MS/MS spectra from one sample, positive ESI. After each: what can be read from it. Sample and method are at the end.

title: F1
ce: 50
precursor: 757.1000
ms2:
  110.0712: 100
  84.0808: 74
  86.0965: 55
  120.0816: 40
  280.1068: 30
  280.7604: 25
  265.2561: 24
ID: Small ions: 110.0712 C5H8N3+, 86.0965 C5H12N+, 84.0808 C5H10N+. Retention 12.7 min.

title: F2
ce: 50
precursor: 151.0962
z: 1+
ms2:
  45.0333: 100  # C2H5O+ (loss of C4H10O3)
  41.0373: 45
  63.0298: 42
ID: Ion C6H15O4+, likely [M+H]+ of C6H14O4; structure open. (p = 0.76). Retention 12.7 min.
Candidates for C6H14O4 [M+H]+, with the chance of each: Triethylene glycol, OCCOCCOCCO (35%) | 2,4-dimethoxybutane-1,3-diol, COCC(O)C(CO)OC (3%) | none of these (62%)

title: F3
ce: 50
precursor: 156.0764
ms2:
  110.0709: 100  # C5H8N3+ (loss of CH2O2)
  113.1073: 48
  90.8734: 17
  96.4143: 16
  129.7726: 13
ID: Ion C6H10N3O2+, likely [M+H]+ of C6H9N3O2; structure open. (p = 0.84). Retention 12.7 min.
Candidates for C6H9N3O2 [M+H]+, with the chance of each: histidine, NC(Cc1c[nH]cn1)C(=O)O (37%) | none of these (63%)

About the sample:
Organism: Homo sapiens (uninfected)
Instrument: Thermo Orbitrap Exploris 240
Health: uninfected
Material: red blood cells
Time: 12 h
Treatment: vehicle (DMSO)
Run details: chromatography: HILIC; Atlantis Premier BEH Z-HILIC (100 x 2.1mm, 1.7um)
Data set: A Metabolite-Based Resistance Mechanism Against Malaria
